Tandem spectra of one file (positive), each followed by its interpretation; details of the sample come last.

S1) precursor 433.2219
(415.209, 10) / (298.188, 4) / (297.185, 13) C20H25O2+ / (255.174, 15) C18H23O+ / (227.106, 4) C15H15O2+ / (215.107, 8) C14H15O2+ / (213.091, 4) / (202.094, 17) / (201.091, 100) C13H13O2+ / (199.112, 5) C14H15O+ / (187.112, 5) C13H15O+ / (187.076, 4) C12H11O2+ / (185.096, 4) / (173.096, 7) C12H13O+ / (171.117, 4) / (161.096, 4) C11H13O+ / (159.117, 5) / (149.096, 4) / (147.117, 4) / (147.080, 6) / (147.044, 4) C9H7O2+ / (145.101, 5) / (135.117, 5) / (133.101, 6) / (121.101, 7) / (119.086, 6) C9H11+ / (109.102, 8) C8H13+ / (107.086, 8) C8H11+ / (105.070, 4) / (95.086, 9) C7H11+ / (93.070, 6) C7H9+ / (83.086, 4) / (81.070, 7) C6H9+ / (74.097, 60) / (69.071, 4) C5H9+ / (57.071, 7) C4H9+
Call: C24H33O7+; most likely C24H32O7 as [M+H]+. No structure assigned. Confidence 0.82. tR 6.5 min.

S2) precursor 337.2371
(319.226, 23) C20H31O3+ loss of H2O / (301.216, 56) C20H29O2+ loss of 2 H2O / (283.205, 22) / (273.221, 18) C19H29O+ loss of CH2O2 + H2O / (233.153, 22) C15H21O2+ / (227.143, 19) / (215.143, 69) / (203.143, 22) C14H19O+ / (187.148, 87) C14H19+ / (185.132, 24) C14H17+ / (173.132, 60) / (171.117, 22) / (167.107, 61) C10H15O2+ / (161.133, 29) C12H17+ / (159.117, 31) / (149.096, 32) / (147.117, 24) / (145.101, 32) / (137.060, 44) C8H9O2+ / (135.080, 20) C9H11O+ / (133.101, 30) / (131.086, 18) / (123.117, 61) C9H15+ / (121.101, 43) / (119.086, 35) C9H11+ / (109.101, 39) C8H13+ / (107.086, 100) C8H11+ / (105.070, 27) C8H9+ / (95.086, 51) C7H11+ / (93.070, 36) C7H9+ / (83.086, 22) C6H11+ / (81.070, 61) C6H9+ / (74.097, 59) / (71.050, 28) C4H7O+ / (69.071, 22) C5H9+ / (67.055, 23) C5H7+
Call: C20H33O4+; most likely C20H32O4 as [M+H]+. No structure assigned. Confidence 0.88. tR 6.5 min.

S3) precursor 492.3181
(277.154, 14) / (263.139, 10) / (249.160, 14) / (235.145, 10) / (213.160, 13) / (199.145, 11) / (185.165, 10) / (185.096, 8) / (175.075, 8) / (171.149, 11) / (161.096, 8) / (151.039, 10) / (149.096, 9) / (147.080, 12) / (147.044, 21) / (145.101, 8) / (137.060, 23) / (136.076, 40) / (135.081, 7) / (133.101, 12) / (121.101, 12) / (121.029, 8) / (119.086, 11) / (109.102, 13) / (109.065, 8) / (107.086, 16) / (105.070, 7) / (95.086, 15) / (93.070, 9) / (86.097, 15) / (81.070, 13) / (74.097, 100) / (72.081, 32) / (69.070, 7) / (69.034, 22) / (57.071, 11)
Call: Small ions: 171.149 C9H19N2O+, 137.060 C8H9O2+, 136.076 C8H10NO+, 135.081 C9H11O+, 119.086 C9H11+, 109.102 C8H13+, 109.065 C7H9O+, 107.086 C8H11+, 105.070 C8H9+, 95.086 C7H11+, 93.070 C7H9+. tR 6.5 min.

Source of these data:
Source given for the study: environmental samples
Mass spectrometer: Q Exactive HF
Preparation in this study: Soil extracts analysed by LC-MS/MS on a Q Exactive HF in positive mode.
Method: positive mode LC-MS/MS, Q Exactive HF
Setting: forest
Material: forest soil
Dataset: Tuebingen Forest Soil Meta-Metabolome
